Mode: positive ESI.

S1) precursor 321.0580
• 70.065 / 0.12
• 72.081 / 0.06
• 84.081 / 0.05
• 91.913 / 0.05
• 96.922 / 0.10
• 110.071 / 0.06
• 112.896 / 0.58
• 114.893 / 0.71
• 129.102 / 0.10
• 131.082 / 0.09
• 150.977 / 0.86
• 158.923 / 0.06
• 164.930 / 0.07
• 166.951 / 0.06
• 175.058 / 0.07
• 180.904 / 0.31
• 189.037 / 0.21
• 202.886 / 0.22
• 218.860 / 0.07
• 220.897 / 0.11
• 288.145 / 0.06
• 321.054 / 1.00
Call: Likely inorganic or metal-containing ion. (p = 0.80). It comes off at 0.3 min.

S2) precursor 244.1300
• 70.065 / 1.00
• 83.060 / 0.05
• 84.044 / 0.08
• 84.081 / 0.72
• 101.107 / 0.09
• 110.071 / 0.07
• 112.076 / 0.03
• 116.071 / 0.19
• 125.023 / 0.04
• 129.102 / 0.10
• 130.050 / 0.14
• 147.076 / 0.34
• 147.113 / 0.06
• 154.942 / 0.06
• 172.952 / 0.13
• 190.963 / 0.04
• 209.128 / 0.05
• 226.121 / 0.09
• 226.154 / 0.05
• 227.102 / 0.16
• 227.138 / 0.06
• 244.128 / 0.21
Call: C10H18N3O4+; most likely C10H17N3O4 as [M+H]+. No structure assigned. Class: Carboxylic acids and derivatives. (p = 0.89). It comes off at 0.3 min.
Assigned peaks: 70.065 = C4H8N+; 83.060 = C4H7N2+; 84.044 = C4H6NO+; 84.081 = C5H10N+; 101.107 = C5H13N2+; 110.071 = C5H8N3+; 116.071 = C5H10NO2+; 125.023 = C6H5O3+; 129.102 = C6H13N2O+; 130.050 = C5H8NO3+; 147.076 = C5H11N2O3+; 147.113 = C6H15N2O2+; 227.102 = C10H15N2O4+; 244.128 = C10H18N3O4+ precursor

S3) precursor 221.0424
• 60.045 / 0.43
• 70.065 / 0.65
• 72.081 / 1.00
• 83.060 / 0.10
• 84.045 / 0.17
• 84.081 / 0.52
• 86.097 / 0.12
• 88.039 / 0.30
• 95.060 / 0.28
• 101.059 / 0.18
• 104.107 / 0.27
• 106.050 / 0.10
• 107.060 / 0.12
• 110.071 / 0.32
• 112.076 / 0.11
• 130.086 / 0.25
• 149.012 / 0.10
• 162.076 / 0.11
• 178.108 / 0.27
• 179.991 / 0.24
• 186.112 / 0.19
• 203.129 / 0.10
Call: Fragments with one fitting formula: 110.071 C5H8N3+, 106.050 C3H8NO3+, 88.039 C3H6NO2+, 84.045 C4H6NO+, 83.060 C4H7N2+, 72.081 C4H10N+, 70.065 C4H8N+, 60.045 C2H6NO+. Often a marker: 110.071 (histidine immonium), 84.045 (glutamate or glutamine fragment), 70.065 (proline immonium); isomers are possible. It comes off at 0.3 min.

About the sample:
Source: Homo sapiens
MS platform: Q Exactive
Preparation in this study: Saliva dried, resuspended in 80% methanol-20% water, diluted 5x, injected in 50% MeOH; C18 reverse-phase UHPLC, Thermo Q Exactive, positive ESI, data-dependent MS/MS.
Time: 19:00 h
Material: saliva
Extract: 80% methanol
Data set: SEED - Saliva Dataset
Tags: saliva, human, SEED
